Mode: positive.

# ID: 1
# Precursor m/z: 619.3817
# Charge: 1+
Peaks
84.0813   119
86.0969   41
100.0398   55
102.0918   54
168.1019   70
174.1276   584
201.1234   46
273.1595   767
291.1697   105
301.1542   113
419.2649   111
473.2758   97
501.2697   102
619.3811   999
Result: By mass alone: 86.0969 C5H12N+, 84.0813 C5H10N+. RT 204 s.

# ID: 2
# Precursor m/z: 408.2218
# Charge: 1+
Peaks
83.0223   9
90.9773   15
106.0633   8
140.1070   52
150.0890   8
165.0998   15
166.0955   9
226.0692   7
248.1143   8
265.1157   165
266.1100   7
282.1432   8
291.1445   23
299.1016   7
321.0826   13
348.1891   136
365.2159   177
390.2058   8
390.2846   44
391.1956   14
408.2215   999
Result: Ion C17H31N5NaO5+, likely [M+Na]+ of C17H31N5O5; structure open. Class: Carboxylic acids and derivatives. This scan alone may not settle the call. RT 195 s.
Assigned peaks: 408.2215: C17H31N5NaO5+ (precursor); 391.1956: C17H28N4NaO5+ loss of NH3; 365.2159: C16H30N4NaO4+ loss of HNCO; 348.1891: C16H27N3NaO4+ loss of CH4N2O; 266.1100: C10H17N3NaO4+; 265.1157: C11H18N2NaO4+; 140.1070: C8H14NO+; 106.0633: C5H9NNa+

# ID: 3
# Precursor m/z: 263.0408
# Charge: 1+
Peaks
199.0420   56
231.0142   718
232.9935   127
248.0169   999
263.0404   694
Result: Ion C10H15O4S2+, likely [M+H]+ of C10H14O4S2; structure open. RT 207 s.
Assigned peaks: 263.0404: C10H15O4S2+ (precursor); 232.9935: C8H9O4S2+ loss of C2H6; 231.0142: C9H11O3S2+ loss of CH4O; 199.0420: C9H11O3S+ loss of CH4OS

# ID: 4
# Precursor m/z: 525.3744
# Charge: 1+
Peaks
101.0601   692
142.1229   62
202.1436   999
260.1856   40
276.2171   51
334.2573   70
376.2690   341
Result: Tentative formulas, best first: C29H53N2O4S+ (96% of fragment height). RT 210 s.

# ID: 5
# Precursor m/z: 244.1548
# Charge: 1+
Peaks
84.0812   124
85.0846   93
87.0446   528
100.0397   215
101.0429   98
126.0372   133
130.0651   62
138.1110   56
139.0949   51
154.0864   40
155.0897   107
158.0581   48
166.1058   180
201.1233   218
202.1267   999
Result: Tentative composition C12H22NO4+. This scan alone may not settle the call. RT 192 s.

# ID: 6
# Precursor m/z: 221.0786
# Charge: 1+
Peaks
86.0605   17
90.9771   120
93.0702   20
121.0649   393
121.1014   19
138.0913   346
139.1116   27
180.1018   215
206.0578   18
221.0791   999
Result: The ion is C10H14NaO4+. Another ion of the same compound would help confirm this. RT 190 s.

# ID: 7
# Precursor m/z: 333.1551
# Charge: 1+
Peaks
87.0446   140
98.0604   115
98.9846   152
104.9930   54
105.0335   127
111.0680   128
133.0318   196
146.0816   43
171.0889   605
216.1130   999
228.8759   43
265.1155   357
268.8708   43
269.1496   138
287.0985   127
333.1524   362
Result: Tentative composition C16H21N4O4+. Another ion of the same compound would help confirm this. RT 184 s.
Assigned peaks: 216.1130: C12H14N3O+; 171.0889: C6H11N4O2+; 146.0816: C6H12NO3+; 105.0335: C7H5O+; 98.0604: C5H8NO+; 87.0446: C4H7O2+

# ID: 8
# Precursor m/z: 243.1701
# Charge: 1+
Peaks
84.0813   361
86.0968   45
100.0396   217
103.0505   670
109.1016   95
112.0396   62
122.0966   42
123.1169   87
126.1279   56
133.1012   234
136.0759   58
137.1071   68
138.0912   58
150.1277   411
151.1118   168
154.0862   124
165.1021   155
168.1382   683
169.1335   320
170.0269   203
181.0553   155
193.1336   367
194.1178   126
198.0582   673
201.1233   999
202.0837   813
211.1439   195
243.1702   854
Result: Tentative composition C12H23N2O3+. Another ion of the same compound would help confirm this. RT 209 s.
Assigned peaks: 243.1702: C12H23N2O3+ (precursor); 211.1439: C11H19N2O2+ loss of CH4O; 201.1233: C9H17N2O3+ loss of C3H6; 194.1178: C11H16NO2+ loss of CH7NO; 193.1336: C11H17N2O+ loss of CH6O2; 169.1335: C9H17N2O+ loss of C3H6O2; 168.1382: C10H18NO+ loss of C2H5NO2; 165.1021: C9H13N2O+ loss of C3H10O2; 154.0862: C8H12NO2+ loss of C4H11NO; 151.1118: C10H15O+ loss of C2H8N2O2; 150.1277: C10H16N+ loss of C2H7NO3; 138.0912: C8H12NO+; 137.1071: C8H13N2+; 133.1012: C10H13+; 126.1279: C8H16N+; 123.1169: C9H15+; 122.0966: C8H12N+; 112.0396: C5H6NO2+; 109.1016: C8H13+; 103.0505: C3H7N2O2+; 100.0396: C4H6NO2+; 86.0968: C5H12N+; 84.0813: C5H10N+

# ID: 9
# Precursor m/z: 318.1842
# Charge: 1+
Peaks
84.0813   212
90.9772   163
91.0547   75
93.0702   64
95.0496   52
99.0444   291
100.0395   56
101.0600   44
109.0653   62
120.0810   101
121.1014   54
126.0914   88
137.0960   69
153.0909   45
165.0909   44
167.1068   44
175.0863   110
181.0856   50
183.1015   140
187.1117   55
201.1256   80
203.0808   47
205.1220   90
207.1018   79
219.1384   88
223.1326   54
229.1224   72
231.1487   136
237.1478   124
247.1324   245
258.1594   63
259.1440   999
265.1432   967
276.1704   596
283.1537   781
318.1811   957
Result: Ion C17H24N3O3+, likely [M+H]+ of C17H23N3O3; structure open. This scan alone may not settle the call. RT 200 s.
Candidates for C17H23N3O3 [M+H]+, with the chance of each: CC(=O)NCCCCC1NC(=O)C(Cc2ccccc2)NC1=O (in silico) 0.13; not listed 0.87
Assigned peaks: 318.1811: C17H24N3O3+ (precursor); 276.1704: C15H22N3O2+ loss of C2H2O; 259.1440: C15H19N2O2+ loss of C2H5NO; 258.1594: C15H20N3O+ loss of C2H4O2; 247.1324: C15H19O3+ loss of C2H5N3; 237.1478: C14H21O3+ loss of C3H3N3; 231.1487: C14H19N2O+ loss of C3H5NO2; 229.1224: C15H17O2+ loss of C2H7N3O; 223.1326: C13H19O3+ loss of C4H5N3; 219.1384: C14H19O2+ loss of C3H5N3O; 207.1018: C12H15O3+; 205.1220: C13H17O2+; 203.0808: C11H11N2O2+; 187.1117: C13H15O+; 183.1015: C10H15O3+; 181.0856: C10H13O3+; 175.0863: C10H11N2O+; 167.1068: C10H15O2+; 165.0909: C10H13O2+; 153.0909: C9H13O2+; 137.0960: C9H13O+; 126.0914: C7H12NO+; 121.1014: C9H13+; 120.0810: C8H10N+; 109.0653: C7H9O+; 101.0600: C5H9O2+; 100.0395: C4H6NO2+; 99.0444: C5H7O2+; 95.0496: C6H7O+; 93.0702: C7H9+; 91.0547: C7H7+; 84.0813: C5H10N+

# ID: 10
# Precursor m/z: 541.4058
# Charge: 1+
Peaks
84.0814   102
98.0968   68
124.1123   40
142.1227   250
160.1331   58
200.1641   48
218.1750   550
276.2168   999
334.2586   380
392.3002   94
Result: Tentative formulas, best first: C30H57N2O4S+ (100% of fragment height). By mass alone: 98.0968 C6H12N+, 84.0814 C5H10N+. RT 199 s.

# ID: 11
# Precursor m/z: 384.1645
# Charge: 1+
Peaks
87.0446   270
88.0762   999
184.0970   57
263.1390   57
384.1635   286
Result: Tentative composition C18H26NO8+. Class: Benzene and substituted derivatives. RT 196 s.
Assigned peaks: 384.1635: C18H26NO8+ (precursor); 184.0970: C9H14NO3+; 88.0762: C4H10NO+; 87.0446: C4H7O2+

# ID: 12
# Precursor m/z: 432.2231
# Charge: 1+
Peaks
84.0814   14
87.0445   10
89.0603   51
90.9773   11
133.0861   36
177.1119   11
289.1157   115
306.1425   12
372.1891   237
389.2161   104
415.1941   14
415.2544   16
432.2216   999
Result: Neutral losses: HNCO to 389.2161. By mass alone: 89.0603 C4H9O2+, 84.0814 C5H10N+. RT 205 s.

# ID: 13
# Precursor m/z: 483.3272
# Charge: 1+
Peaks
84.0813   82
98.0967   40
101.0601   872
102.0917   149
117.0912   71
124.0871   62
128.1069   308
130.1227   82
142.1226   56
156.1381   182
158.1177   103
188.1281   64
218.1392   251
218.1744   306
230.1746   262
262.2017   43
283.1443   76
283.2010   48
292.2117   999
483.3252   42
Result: Tentative formulas, best first: C26H47N2O4S+ (96% of fragment height). By mass alone: 84.0813 C5H10N+. RT 202 s.

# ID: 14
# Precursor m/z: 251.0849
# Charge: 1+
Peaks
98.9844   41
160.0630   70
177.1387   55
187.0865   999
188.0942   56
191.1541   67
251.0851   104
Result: Tentative formulas, best first: C12H15N2O2S+ (70% of fragment height). The first would be C12H14N2O2S as [M+H]+. RT 183 s.

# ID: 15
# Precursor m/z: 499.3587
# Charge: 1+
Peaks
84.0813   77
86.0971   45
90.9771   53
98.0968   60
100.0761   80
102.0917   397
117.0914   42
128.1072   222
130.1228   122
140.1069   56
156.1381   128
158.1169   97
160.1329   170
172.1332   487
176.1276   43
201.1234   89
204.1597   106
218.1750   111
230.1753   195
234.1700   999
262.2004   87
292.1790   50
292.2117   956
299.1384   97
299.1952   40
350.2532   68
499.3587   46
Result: By mass alone: 98.0968 C6H12N+, 84.0813 C5H10N+. RT 198 s.

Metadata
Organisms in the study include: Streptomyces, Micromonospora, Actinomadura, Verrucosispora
Mass spectrometer: Q Exactive
Sample metadata: medium: medium A1; method: Q Exactive, C18, positive mode; time: 7 days; strain: PTE-009; material: bacterial culture crude extract; extract: ethyl acetate
Study: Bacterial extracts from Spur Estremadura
